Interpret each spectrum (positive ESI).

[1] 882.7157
865.6857 11 [C53H94NaO7+] / 864.7549 16 / 600.5046 35 [C38H66NO4+] / 599.5012 21 / 591.4974 57 / 575.5012 77 / 573.4865 31 / 551.5018 100 / 547.4702 10 / 102.1301 9.
Call: Best ion formula, uncertain: C53H97NNaO7+. Another ion of the same compound would help confirm this. Observed at 9.2 min.

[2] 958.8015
923.7648 100 [C59H103O7+] / 907.7708 95 / 905.7534 39 [C59H101O6+] / 659.5197 53 / 641.5128 45 [C41H69O5+] / 631.5640 31 [C41H75O4+] / 631.4924 57 [C39H67O6+] / 629.5470 45 [C41H73O4+] / 603.5325 42 [C39H71O4+] / 88.1147 40.
Call: Best ion formula, uncertain: C59H108NO8+. Observed at 9.2 min.

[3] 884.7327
884.7419 100 [C55H98NO7+ (precursor)] / 867.7048 19 [C55H95O7+] / 611.4697 4 [C39H63O5+] / 601.5151 7 [C39H69O4+] / 575.5020 93 [C37H67O4+] / 573.4849 21 [C37H65O4+].
Call: Best ion formula, uncertain: C55H98NO7+. Observed at 9.5 min.

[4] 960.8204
942.8098 22 [C59H108NO7+] / 925.7800 100 [C59H105O7+] / 909.7885 82 / 907.7758 32 [C59H103O6+] / 643.5281 54 [C41H71O5+] / 631.5659 96 [C41H75O4+] / 627.5349 17 [C41H71O4+] / 615.4982 50 [C39H67O5+] / 613.4789 15 / 88.1145 60.
Call: Best ion formula, uncertain: C59H110NO8+. Likely class: Glycerolipids. Observed at 9.5 min.

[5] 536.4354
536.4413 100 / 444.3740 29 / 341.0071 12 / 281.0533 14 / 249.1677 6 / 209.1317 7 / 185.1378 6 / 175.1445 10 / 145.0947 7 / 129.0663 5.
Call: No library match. No formula scored well. Observed at 9.5 min.

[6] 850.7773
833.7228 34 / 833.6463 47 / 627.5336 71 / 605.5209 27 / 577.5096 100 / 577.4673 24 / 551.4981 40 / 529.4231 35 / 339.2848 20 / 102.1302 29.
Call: Best ion formula, uncertain: C53H104NO6+. Observed at 9.5 min.

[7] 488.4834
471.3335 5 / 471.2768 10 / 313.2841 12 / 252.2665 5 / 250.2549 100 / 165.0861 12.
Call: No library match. Tentative formulas, best first: C33H62NO+, score 0.27. Observed at 9.6 min.

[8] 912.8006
895.7295 25 / 613.4786 5 [C39H65O5+] / 603.5316 35 [C39H71O4+] / 601.5166 100 [C39H69O4+].
Call: C58H106NO6+; most likely C58H102O6 as [M+NH4]+. No structure assigned. Likely class: Glycerolipids. A better scan would help confirm this. Observed at 9.7 min.

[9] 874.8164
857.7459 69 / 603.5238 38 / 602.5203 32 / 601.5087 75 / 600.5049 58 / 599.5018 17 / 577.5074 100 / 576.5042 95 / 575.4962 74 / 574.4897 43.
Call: Best ion formula, uncertain: C56H108NO5+. Observed at 10.2 min.

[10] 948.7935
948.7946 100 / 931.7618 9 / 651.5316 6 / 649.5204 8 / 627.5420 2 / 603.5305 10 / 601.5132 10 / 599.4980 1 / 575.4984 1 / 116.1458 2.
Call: The ion is C61H106NO6+. Observed at 10.3 min.

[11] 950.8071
950.8104 100 [C61H108NO6+ (precursor)] / 933.7847 11 [C61H105O6+] / 677.5373 1 / 653.5449 8 / 651.5309 13 [C43H71O4+] / 629.5456 1 / 603.5338 5 [C39H71O4+] / 601.5186 11 [C39H69O4+] / 577.5117 1 / 575.5029 2 [C37H67O4+].
Call: Best ion formula, uncertain: C61H108NO6+. Observed at 10.3 min.

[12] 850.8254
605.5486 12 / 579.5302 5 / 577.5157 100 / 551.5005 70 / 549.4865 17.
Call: Best ion formula, uncertain: C54H108NO5+. Observed at 10.5 min.

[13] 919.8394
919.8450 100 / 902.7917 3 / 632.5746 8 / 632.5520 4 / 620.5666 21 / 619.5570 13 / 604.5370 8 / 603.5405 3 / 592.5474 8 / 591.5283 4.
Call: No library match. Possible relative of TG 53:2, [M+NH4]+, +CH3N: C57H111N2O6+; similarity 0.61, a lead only. No formula scored well. Observed at 10.8 min.

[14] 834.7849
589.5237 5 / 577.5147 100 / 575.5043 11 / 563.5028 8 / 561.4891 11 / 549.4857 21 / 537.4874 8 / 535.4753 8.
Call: The ion is C53H104NO5+. A better scan would help confirm this. Observed at 10.9 min.

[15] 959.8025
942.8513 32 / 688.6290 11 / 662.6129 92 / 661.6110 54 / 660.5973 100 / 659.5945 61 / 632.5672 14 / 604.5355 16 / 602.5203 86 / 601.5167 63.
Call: Best ion formula, uncertain: C63H107O6+. Observed at 11.0 min.

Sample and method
Source: Homo sapiens
Material: white adipose tissue
Dose: 1 uM
Method: positive ion mode
Time: 7 days
Study: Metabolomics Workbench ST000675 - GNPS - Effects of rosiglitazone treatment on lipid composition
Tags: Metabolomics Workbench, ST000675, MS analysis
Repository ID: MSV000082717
